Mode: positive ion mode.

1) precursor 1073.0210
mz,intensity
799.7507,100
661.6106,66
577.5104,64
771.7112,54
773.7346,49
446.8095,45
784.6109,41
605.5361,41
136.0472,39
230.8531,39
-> Composition C69H134NO6+; not identified further.

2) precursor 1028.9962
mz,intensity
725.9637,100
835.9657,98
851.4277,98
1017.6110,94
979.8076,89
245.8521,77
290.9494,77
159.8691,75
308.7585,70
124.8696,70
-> Tentative composition C67H130NO5+. Another ion of the same compound would help confirm this. Some main peaks are unassigned, so the spectrum may be mixed.

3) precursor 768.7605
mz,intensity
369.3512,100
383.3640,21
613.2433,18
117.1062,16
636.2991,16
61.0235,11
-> [M+NH4]+ of C52H94O2; probably SE 28:1/24:0, CCCCCCCCCCCCCCCCCCCCCCCC(=O)OC1CCC2(C)C(=CCC3C2CCC2(C)C(C(C)CCC(C)C(C)C)CCC32)C1 or a near isomer.
Possible structures for C52H94O2 [M+NH4]+ (probability): 0.38 SE 28:1/24:0, CCCCCCCCCCCCCCCCCCCCCCCC(=O)OC1CCC2(C)C(=CCC3C2CCC2(C)C(C(C)CCC(C)C(C)C)CCC32)C1; 0.07 CCCCCCCCCCCCCCCCCCCCCCC(=O)OC1CCC2(C)C(=CCC3C2CCC2(C)C(C(C)CCC(CC)C(C)C)CCC32)C1; 0.04 CCCCCCCCCCCCCCCCCCCCCCCCC(=O)OC1CCC2(C)C(=CCC3C2CCC2(C)C(C(C)CCCC(C)C)CCC32)C1; 0.51 not listed
Fragment ions: 369.3512 C27H45+

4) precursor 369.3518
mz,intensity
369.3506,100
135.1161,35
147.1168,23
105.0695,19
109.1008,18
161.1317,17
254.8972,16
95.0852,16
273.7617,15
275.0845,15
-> Tentatively 5-beta-cholestan-3-beta,6-beta-diol, CC(C)CCCC(C)C1CCC2C3CC(O)C4CC(O)CCC4(C)C3CCC12C or a related isomer (C27H48O2, [M+H-2H2O]+). Likely class: Steroids and steroid derivatives.
Possible structures (probability): 0.14 Cholestan-3-One, CC(C)CCCC(C)C1CCC2C3CCC4CC(=O)CCC4(C)C3CCC12C as [M+H-H2O]+; 0.05 5-beta-cholestan-3-beta,6-beta-diol, CC(C)CCCC(C)C1CCC2C3CC(O)C4CC(O)CCC4(C)C3CCC12C as [M+H-2H2O]+; 0.05 CC(C)CCCC(C)C1CCC2C3CCC4CC(O)CC(O)C4(C)C3CCC12C as [M+H-2H2O]+; 0.03 5alpha-Hydroxycholesterol, CC(C)CCCC(C)C1CCC2C3CCC4(O)CC(O)CCC4(C)C3CCC12C as [M+H-2H2O]+; 0.03 5beta-cholestane-3alpha,7alpha-diol, CC(C)CCCC(C)C1CCC2C3C(O)CC4CC(O)CCC4(C)C3CCC12C as [M+H-2H2O]+; 0.70 not listed
Fragment ions: 369.3506 C27H45+ precursor; 161.1317 C12H17+; 147.1168 C11H15+; 135.1161 C10H15+; 109.1008 C8H13+; 105.0695 C8H9+; 95.0852 C7H11+

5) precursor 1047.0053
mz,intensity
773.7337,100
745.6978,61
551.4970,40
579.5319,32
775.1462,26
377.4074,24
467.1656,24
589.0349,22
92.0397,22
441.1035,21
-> Likely formula C67H128O6 ([M+NH4]+, ion C67H132NO6+).

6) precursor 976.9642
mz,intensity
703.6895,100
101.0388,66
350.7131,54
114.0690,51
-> Tentative composition C63H126NO5+.

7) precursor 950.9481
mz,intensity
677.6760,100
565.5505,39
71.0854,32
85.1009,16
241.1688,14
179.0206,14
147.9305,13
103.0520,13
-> Not annotated.

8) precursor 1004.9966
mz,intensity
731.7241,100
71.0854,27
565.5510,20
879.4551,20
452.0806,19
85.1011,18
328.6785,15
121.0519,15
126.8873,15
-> Unassigned.

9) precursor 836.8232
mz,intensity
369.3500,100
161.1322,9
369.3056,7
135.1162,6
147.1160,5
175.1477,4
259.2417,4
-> Unknown.

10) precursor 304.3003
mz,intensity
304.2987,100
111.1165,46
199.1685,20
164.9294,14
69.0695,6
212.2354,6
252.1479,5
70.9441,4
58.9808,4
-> Unassigned.

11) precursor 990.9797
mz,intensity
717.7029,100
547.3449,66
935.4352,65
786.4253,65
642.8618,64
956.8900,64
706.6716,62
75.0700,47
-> Tentative composition C64H128NO5+. Some main peaks are unassigned, so the spectrum may be mixed.

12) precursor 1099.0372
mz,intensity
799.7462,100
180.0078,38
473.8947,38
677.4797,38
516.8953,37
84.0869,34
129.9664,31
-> Tentative composition C71H136NO6+. Some main peaks are unassigned, so the spectrum may be mixed.

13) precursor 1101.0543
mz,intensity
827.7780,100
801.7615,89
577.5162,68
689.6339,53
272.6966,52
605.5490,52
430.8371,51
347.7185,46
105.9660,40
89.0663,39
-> Tentative composition C71H138NO6+. Some main peaks are unassigned, so the spectrum may be mixed.

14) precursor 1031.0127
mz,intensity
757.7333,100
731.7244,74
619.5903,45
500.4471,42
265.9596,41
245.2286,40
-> Tentative composition C67H132NO5+.

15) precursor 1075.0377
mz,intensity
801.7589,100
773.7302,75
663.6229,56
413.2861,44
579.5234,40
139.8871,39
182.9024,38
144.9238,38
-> Tentative composition C69H136NO6+.

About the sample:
Source: Homo sapiens
Mass spectrometer: Thermo Q Exactive Orbitrap
Sample metadata: genotype: THEM6 overexpression; strain: CWR22res; extract: butanol-methanol 1:1; material: prostate cancer cells; condition: CWR22res_T6_OE; chromatography: Reversed phase; Acquity CSH C18 (100 x 2.1mm, 1.7um)
Project: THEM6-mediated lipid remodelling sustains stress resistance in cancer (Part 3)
